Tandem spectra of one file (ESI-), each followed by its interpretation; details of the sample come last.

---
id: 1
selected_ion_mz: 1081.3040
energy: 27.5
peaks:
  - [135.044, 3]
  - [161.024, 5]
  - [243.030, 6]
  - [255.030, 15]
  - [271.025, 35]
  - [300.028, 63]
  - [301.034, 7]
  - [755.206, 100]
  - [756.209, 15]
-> Ion C48H57O28-, likely [M+CH3COO]- of C46H54O26; structure open.

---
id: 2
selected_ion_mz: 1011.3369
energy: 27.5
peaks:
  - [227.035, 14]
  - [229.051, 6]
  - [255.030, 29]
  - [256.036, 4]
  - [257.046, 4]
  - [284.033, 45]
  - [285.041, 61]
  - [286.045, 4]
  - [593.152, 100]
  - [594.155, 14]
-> Fragments: 593.152 C27H29O15-, 285.041 C15H9O6-, 227.035 C13H7O4-. Tentative composition C46H59O25-.

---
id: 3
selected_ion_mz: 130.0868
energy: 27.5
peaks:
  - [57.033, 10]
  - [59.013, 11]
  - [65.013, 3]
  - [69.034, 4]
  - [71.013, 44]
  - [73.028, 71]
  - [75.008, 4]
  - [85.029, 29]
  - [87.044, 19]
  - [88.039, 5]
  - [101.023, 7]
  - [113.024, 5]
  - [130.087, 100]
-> Precursor loses C2H7N to 85.029, C3H9N to 71.013. Tentative composition C6H12NO2-. This spectrum alone may not be enough to confirm it.

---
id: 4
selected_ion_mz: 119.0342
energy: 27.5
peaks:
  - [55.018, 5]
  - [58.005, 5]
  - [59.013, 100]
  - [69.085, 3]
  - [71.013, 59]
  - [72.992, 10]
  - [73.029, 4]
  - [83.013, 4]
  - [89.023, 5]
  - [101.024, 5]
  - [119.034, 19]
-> Precursor loses C2H6O to 72.992, C2H4O2 to 59.013. The ion is C4H7O4-.

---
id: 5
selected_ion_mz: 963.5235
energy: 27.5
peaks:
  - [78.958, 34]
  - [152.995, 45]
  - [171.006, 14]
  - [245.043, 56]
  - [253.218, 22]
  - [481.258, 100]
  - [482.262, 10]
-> Assigned ions: 481.258 C22H42O9P-, 253.218 C16H29O2-, 245.043 C6H14O8P-, 152.995 C3H6O5P-. Tentative composition C44H85O18P2-. Likely class: Glycerophospholipids.

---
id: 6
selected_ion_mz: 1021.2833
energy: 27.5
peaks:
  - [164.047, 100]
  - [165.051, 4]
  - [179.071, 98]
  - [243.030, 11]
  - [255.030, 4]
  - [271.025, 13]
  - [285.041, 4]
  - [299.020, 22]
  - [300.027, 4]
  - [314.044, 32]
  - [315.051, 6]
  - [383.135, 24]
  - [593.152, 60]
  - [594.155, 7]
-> Main product ions: 593.152 C27H29O15-, 179.071 C10H11O3-. Tentative composition C46H53O26-. Likely class: Flavonoids.

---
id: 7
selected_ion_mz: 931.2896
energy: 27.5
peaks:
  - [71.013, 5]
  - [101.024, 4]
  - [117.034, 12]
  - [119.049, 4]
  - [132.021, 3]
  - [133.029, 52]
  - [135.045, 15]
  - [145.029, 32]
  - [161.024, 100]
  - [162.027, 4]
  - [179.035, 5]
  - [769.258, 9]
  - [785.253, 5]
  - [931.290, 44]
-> Fragments: 161.024 C9H5O3-, 145.029 C9H5O2-, 133.029 C8H5O2-. Tentative composition C44H51O22-.

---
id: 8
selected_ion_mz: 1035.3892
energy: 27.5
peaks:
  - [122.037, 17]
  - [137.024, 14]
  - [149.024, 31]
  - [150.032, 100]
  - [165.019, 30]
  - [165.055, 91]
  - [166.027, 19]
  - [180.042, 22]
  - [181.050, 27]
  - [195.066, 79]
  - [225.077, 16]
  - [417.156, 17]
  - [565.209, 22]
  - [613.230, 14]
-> Fragment formulas: 195.066 C10H11O4-, 165.055 C9H9O3-, 149.024 C8H5O3-. Ion C53H63O21-, likely [M+HCOO]- of C52H62O19; structure open.

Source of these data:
Study organism: Michelia maudiae
Acquired on: Q Exactive
Project: Reference metabolome of Michelia maudiae, several tissues, redundant spectra removed
